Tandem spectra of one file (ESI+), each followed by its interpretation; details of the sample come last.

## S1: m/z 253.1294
high (over 30%): m/z 110.0717 [C5H8N3+]	235.1192 [C11H15N4O2+ loss of H2O]
mid (10 to 30%): m/z 104.1074 [C5H14NO+]	116.0709 [C5H10NO2+]	156.0773 [C6H10N3O2+ loss of C5H7NO]	253.1295 [C11H17N4O3+ precursor]
low (up to 10%): m/z 70.0658 [C4H8N+]	74.0607	138.0661 [C6H8N3O+]	174.1299
Assignment: Tentatively Histidylproline, NC(Cc1c[nH]cn1)C(=O)N1CCCC1C(=O)O or a related isomer (C11H16N4O3, [M+H]+). Likely class: Carboxylic acids and derivatives. Estimated probability 0.53. RT 3.0 min.
Chance of each structure for C11H16N4O3 [M+H]+: Histidylproline, NC(Cc1c[nH]cn1)C(=O)N1CCCC1C(=O)O, p=0.53; Pro-His, O=C(O)C(Cc1cnc[nH]1)NC(=O)C1CCCN1, p=0.03; not listed, p=0.44

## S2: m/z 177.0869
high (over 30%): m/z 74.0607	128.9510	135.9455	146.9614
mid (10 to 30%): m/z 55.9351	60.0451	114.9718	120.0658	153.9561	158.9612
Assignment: Composition C6H13N2O4+; not identified further. Some main peaks are unassigned, so the spectrum may be mixed. RT 3.1 min.

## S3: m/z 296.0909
high (over 30%): m/z 209.0591 [C6H13N2O4S+ loss of C3H5NO2]	296.0912 [C9H18N3O6S+ precursor]
mid (10 to 30%): m/z 56.0502 [C3H6N+]	116.0584	129.0662 [C5H9N2O2+]	154.0170 [C3H8NO4S+]	192.0325 [C6H10NO4S+]	192.0534 [C9H8N2O3+•]	279.0649 [C9H15N2O6S+ loss of NH3]	279.0853
Assignment: Best ion formula, uncertain: C9H18N3O6S+. Estimated probability 0.53. RT 3.1 min.

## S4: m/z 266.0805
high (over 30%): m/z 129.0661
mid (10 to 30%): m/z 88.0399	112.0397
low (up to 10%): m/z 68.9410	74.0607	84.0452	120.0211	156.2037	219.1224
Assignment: Formula candidates: C8H16N3O5S+ (score 0.67, explains 82%). Top candidate: [M+H]+ of C8H15N3O5S. Under C8H16N3O5S+: assigned ions: 129.0661 C5H9N2O2+, 112.0397 C5H6NO2+, 88.0399 C3H6NO2+. RT 3.1 min.

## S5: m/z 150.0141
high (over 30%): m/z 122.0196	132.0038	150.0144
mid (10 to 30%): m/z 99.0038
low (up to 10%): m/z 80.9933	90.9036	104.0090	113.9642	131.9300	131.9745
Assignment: Neutral losses: H2O to 132.0038, CO to 122.0196. RT 3.2 min.

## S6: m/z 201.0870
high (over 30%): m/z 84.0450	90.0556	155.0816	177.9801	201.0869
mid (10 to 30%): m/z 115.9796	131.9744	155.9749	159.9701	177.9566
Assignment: Best ion formula, uncertain: C8H13N2O4+. RT 3.2 min.

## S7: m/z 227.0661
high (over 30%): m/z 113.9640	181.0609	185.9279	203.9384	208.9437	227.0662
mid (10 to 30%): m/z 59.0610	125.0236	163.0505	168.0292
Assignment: C9H11N2O5+; most likely C9H10N2O5 as [M+H]+. No structure assigned. RT 3.2 min.

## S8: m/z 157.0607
high (over 30%): m/z 59.0611 [C2H7N2+ loss of C4H2O3]	111.0556 [C5H7N2O+ loss of CH2O2]	157.0609 [C6H9N2O3+ precursor]
mid (10 to 30%): m/z 87.0558 [C3H7N2O+ loss of C3H2O2]	140.0344 [C6H6NO3+ loss of NH3]
low (up to 10%): m/z 68.0502 [C4H6N+ loss of C2H3NO3]	70.0658 [C4H8N+ loss of C2HNO3]	88.0398 [C3H6NO2+ loss of C3H3NO]	99.0082 [C4H3O3+ loss of C2H6N2]	115.9645
Assignment: [M+H]+ of C6H8N2O3, probably 2-methyl-6-oxo-4,5-dihydro-1H-pyrimidine-4-carboxylic acid, CC1=NC(C(=O)O)CC(=O)N1. Estimated probability 0.75. RT 3.2 min.
Chance of each structure for C6H8N2O3 [M+H]+: 2-methyl-6-oxo-4,5-dihydro-1H-pyrimidine-4-carboxylic acid, CC1=NC(C(=O)O)CC(=O)N1, p=0.75; not listed, p=0.25

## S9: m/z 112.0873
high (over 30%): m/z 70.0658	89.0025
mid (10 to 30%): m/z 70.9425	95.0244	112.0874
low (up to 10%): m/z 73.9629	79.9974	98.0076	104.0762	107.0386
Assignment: Composition C5H10N3+; not identified further. This scan alone may not settle the call. RT 3.2 min.

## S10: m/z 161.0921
high (over 30%): m/z 74.0608 [C3H8NO+ loss of C3H5NO2]	99.0559 [C4H7N2O+ loss of C2H6O2]	133.0348	144.0658 [C6H10NO3+ loss of NH3]	161.0919 [C6H13N2O3+ precursor]
mid (10 to 30%): m/z 74.0244 [C2H4NO2+ loss of C4H9NO]	98.0607 [C5H8NO+ loss of CH5NO2]	102.0191 [C3H4NO3+ loss of C3H9N]	117.0663 [C4H9N2O2+ loss of C2H4O]	120.0658 [C4H10NO3+ loss of C2H3N]
Assignment: C6H13N2O3+; most likely C6H12N2O3 as [M+H]+. No structure assigned. Likely class: Carboxylic acids and derivatives. Estimated probability 0.84. RT 3.3 min.

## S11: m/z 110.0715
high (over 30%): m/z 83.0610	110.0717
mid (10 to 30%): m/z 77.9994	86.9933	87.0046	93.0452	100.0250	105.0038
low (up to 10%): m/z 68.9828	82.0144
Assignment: Best ion formula, uncertain: C5H8N3+. May be an in-source fragment. RT 3.3 min.

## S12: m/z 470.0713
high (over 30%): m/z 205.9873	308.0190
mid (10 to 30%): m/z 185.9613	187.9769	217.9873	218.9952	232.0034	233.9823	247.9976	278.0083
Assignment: Neutral losses: C6H10O5 to 308.0190. RT 3.3 min.

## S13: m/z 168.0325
high (over 30%): m/z 74.0243 [C2H4NO2+ loss of C2H6O2S]	88.0399 [C3H6NO2+ loss of CH4O2S]	136.0065 [C3H6NO3S+ loss of CH4O]	147.0313
mid (10 to 30%): m/z 84.9604	89.0477	122.0275 [C3H8NO2S+ loss of CH2O2]	149.0123	156.0364	168.0328 [C4H10NO4S+ precursor]
Assignment: Best ion formula, uncertain: C4H10NO4S+. Estimated probability 0.55. RT 3.3 min.
Chance of each structure for C4H9NO4S [M+H]+: Homocysteinesulfinic acid, NC(CCS(=O)O)C(=O)O, p=0.32; not listed, p=0.68

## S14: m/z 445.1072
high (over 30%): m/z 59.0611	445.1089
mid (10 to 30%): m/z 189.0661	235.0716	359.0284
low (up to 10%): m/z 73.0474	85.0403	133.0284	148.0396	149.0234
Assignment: Formula candidates: C17H21N2O12+ (score 0.59, explains 92%); C21H21N2O7S+ (score 0.13, explains 89%). Top candidate: [M+H]+ of C17H20N2O12. Under C17H21N2O12+: fragment formulas: 235.0716 C11H11N2O4+, 189.0661 C10H9N2O2+, 149.0234 C8H5O3+, 148.0396 C8H6NO2+, 133.0284 C8H5O2+, 85.0403 C3H5N2O+, 59.0611 C2H7N2+. RT 3.4 min.

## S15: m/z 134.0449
high (over 30%): m/z 74.0243 [C2H4NO2+ loss of C2H4O2]	88.0399 [C3H6NO2+ loss of CH2O2]
mid (10 to 30%): m/z 116.0346 [C4H6NO3+ loss of H2O]
low (up to 10%): m/z 75.0104	84.0156	134.0450 [C4H8NO4+ precursor]
Assignment: [M+H]+ of C4H7NO4, probably Aspartic acid, NC(CC(=O)O)C(=O)O. Likely class: Carboxylic acids and derivatives. Estimated probability 0.70. RT 3.5 min.
Chance of each structure for C4H7NO4 [M+H]+: Aspartic acid, NC(CC(=O)O)C(=O)O, p=0.70; not listed, p=0.30

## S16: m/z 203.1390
high (over 30%): m/z 86.0970 [C5H12N+]	116.0709 [C5H10NO2+ loss of C4H9NO]
mid (10 to 30%): m/z 60.0451 [C2H6NO+]	84.0450 [C4H6NO+]	84.9603	133.9749	143.9969	162.0074
low (up to 10%): m/z 70.0658 [C4H8N+]	186.0765
Assignment: C9H19N2O3+; most likely C9H18N2O3 as [M+H]+. No structure assigned. Likely class: Carboxylic acids and derivatives. Estimated probability 0.70. RT 3.5 min.
Chance of each structure for C9H18N2O3 [M+H]+: Leu-ala, CC(C)CC(N)C(=O)NC(C)C(=O)O, p=0.13; Ala-Ile, CCC(C)C(NC(=O)C(C)N)C(=O)O, p=0.05; H-ile-ala-oh, CCC(C)C(N)C(=O)NC(C)C(=O)O, p=0.05; not listed, p=0.77

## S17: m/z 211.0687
high (over 30%): m/z 123.0793 [C6H12NaO+ loss of CN2O3]	168.0770	193.0585 [C7H10N2NaO3+ loss of H2O]	194.0423 [C7H9NNaO4+ loss of NH3]	211.0692 [C7H12N2NaO4+ precursor]
mid (10 to 30%): m/z 73.0291 [C3H5O2+]	101.0237 [C4H5O3+]	109.1016	119.0341 [C4H7O4+ loss of C3H5N2Na]	165.0770
Assignment: Best ion formula, uncertain: C7H12N2NaO4+. Estimated probability 0.69. RT 3.5 min.

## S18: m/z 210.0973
high (over 30%): m/z 111.0445 [C6H7O2+ loss of CH9NO4]	129.0549 [C6H9O3+ loss of CH7NO3]	139.0390 [C7H7O3+ loss of H9NO3]	147.0653 [C6H11O4+ loss of CH5NO2]	157.0497 [C7H9O4+ loss of 2 H2O + NH3]	193.0708 [C7H13O6+ loss of NH3]	208.0143
mid (10 to 30%): m/z 95.0497 [C6H7O+]	146.0268	190.0035
Assignment: [M+NH4]+ of C7H12O6; best candidate, uncertain: Quinic acid, O=C(O)C1(O)CC(O)C(O)C(O)C1. Likely class: Organooxygen compounds. Estimated probability 0.52. RT 3.6 min.
Chance of each structure for C7H12O6 [M+NH4]+: Quinic acid, O=C(O)C1(O)CC(O)C(O)C(O)C1, p=0.52; 1,2,4,5-tetrahydroxycyclohexane-1-carboxylic acid, O=C(O)C1(O)CC(O)C(O)CC1O, p=0.05; 1,2,3,4-tetrahydroxycyclohexane-1-carboxylic acid, O=C(O)C1(O)CCC(O)C(O)C1O, p=0.04; 2,3,5,6-tetrahydroxycyclohexane-1-carboxylic acid, O=C(O)C1C(O)C(O)CC(O)C1O, p=0.03; not listed, p=0.36

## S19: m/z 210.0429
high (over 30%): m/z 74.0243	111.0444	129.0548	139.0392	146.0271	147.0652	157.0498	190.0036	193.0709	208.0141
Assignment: Neutral losses: CH2O2 + H2O to 146.0271. Fragments with one fitting formula: 129.0548 C6H9O3+, 74.0243 C2H4NO2+. RT 3.6 min.

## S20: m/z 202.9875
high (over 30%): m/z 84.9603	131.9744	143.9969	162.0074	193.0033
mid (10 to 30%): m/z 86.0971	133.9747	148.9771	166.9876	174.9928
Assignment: Likely calcium adduct ion: CaC6H3N4O2+. Estimated probability 0.58. RT 3.7 min.

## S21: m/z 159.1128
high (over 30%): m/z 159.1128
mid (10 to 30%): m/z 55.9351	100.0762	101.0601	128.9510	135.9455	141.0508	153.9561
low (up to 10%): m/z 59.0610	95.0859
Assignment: Best ion formula, uncertain: C7H15N2O2+. This spectrum alone may not be enough to confirm it. RT 3.8 min.

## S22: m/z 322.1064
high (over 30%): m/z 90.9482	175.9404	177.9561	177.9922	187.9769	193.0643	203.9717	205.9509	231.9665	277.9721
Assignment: Likely iron adduct ion: FeC12H26O6+. Estimated probability 0.87. RT 3.8 min.

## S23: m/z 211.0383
high (over 30%): m/z 124.0066 [C2H6NO3S+ loss of C3H5NO2]	211.0384 [C5H11N2O5S+ precursor]
mid (10 to 30%): m/z 170.0119 [C3H8NO5S+ loss of C2H3N]
low (up to 10%): m/z 105.9962 [C2H4NO2S+]	129.0661 [C5H9N2O2+ loss of H2O3S]	166.0170 [C4H8NO4S+ loss of CH3NO]	169.9480	170.0303	187.9172	188.0408
Assignment: Best ion formula, uncertain: C5H11N2O5S+. Estimated probability 0.56. RT 3.8 min.

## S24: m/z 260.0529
high (over 30%): m/z 88.0399 [C3H6NO2+]	98.9847 [H4O4P+]	106.0503 [C3H8NO3+]	173.0211 [C3H10O6P+ loss of C3H5NO2]
mid (10 to 30%): m/z 147.0764
low (up to 10%): m/z 60.0452 [C2H6NO+]	86.0970 [C5H12N+]	130.0500 [C5H8NO3+]	155.0104 [C3H8O5P+]	242.0428 [C6H13NO7P+ loss of H2O]
Assignment: [M+H]+ of C6H14NO8P; best candidate, uncertain: glycero-3-phosphoserine, NC(COP(=O)(O)OCC(O)CO)C(=O)O. Likely class: Glycerophospholipids. Estimated probability 0.64. RT 3.8 min.
Chance of each structure for C6H14NO8P [M+H]+: glycero-3-phosphoserine, NC(COP(=O)(O)OCC(O)CO)C(=O)O, p=0.64; NC(COP(=O)(O)OC(CO)CO)C(=O)O, p=0.05; not listed, p=0.31

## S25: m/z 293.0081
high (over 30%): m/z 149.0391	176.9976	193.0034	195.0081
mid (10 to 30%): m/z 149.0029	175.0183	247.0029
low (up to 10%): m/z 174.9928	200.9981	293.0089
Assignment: Neutral losses: CH2O2 to 247.0029. Formula candidates: C8H11N2O6P2+ (score 0.21, explains 88%). RT 3.8 min.

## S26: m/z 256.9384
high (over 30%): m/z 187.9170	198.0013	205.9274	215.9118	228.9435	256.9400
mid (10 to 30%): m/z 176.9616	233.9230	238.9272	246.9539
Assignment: Likely inorganic or metal-containing ion. Estimated probability 0.65. RT 3.8 min.

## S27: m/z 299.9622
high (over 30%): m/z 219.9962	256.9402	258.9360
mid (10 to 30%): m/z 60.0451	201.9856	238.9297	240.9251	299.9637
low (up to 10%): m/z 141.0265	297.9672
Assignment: Likely inorganic or metal-containing ion. Estimated probability 0.65. RT 3.8 min.

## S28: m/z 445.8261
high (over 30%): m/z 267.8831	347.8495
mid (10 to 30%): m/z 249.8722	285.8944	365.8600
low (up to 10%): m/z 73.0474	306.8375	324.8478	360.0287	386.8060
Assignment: Likely inorganic or metal-containing ion. Estimated probability 0.80. RT 3.8 min.

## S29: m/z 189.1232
high (over 30%): m/z 84.0451 [C4H6NO+]	130.0500 [C5H8NO3+ loss of C3H9N]	148.0275	170.9141	171.1129 [C8H15N2O2+ loss of H2O]	189.1233 [C8H17N2O3+ precursor]
mid (10 to 30%): m/z 102.0554 [C4H8NO2+ loss of C4H9NO]	126.0917 [C7H12NO+ loss of CH5NO2]	130.0170	154.0862 [C8H12NO2+ loss of H2O + NH3]
Assignment: C8H17N2O3+; most likely C8H16N2O3 as [M+H]+. No structure assigned. Likely class: Carboxylic acids and derivatives. Estimated probability 0.93. RT 3.8 min.

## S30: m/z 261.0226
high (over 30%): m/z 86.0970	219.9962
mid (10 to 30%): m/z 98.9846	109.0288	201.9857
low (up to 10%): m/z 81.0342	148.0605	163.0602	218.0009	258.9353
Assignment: Fragments with one fitting formula: 109.0288 C6H5O2+, 81.0342 C5H5O+. RT 3.8 min.

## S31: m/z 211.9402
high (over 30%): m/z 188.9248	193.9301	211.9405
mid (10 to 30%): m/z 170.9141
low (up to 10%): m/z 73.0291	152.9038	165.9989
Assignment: Likely inorganic or metal-containing ion. Estimated probability 0.80. RT 3.8 min.

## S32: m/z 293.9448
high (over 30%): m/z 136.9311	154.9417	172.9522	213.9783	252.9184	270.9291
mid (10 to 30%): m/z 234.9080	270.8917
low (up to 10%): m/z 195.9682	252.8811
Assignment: Likely inorganic or metal-containing ion. Estimated probability 0.80. RT 3.8 min.

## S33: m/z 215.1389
high (over 30%): m/z 70.0658 [C4H8N+]	215.1390 [C10H19N2O3+ precursor]
mid (10 to 30%): m/z 99.0557 [C4H7N2O+]	100.0591	116.0708 [C5H10NO2+ loss of C5H9NO]	157.0690	198.0953
low (up to 10%): m/z 117.0741	156.0652 [C7H10NO3+ loss of C3H9N]	157.0970 [C7H13N2O2+ loss of C3H6O]
Assignment: C10H19N2O3+; most likely C10H18N2O3 as [M+H]+. No structure assigned. Likely class: Carboxylic acids and derivatives. Estimated probability 0.77. RT 3.9 min.

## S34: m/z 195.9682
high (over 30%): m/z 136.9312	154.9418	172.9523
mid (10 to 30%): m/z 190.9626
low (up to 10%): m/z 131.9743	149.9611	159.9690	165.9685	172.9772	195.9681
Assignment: Likely inorganic or metal-containing ion. Estimated probability 0.80. RT 3.9 min.

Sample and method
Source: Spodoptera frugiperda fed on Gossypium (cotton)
Instrument: Q Exactive
Preparation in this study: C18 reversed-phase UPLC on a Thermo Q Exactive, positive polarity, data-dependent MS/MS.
Run details: material: larval midgut content; method: C18 reversed phase UPLC, positive mode, Q Exactive
Dataset: Massive Cotton pos gutcontent faeces
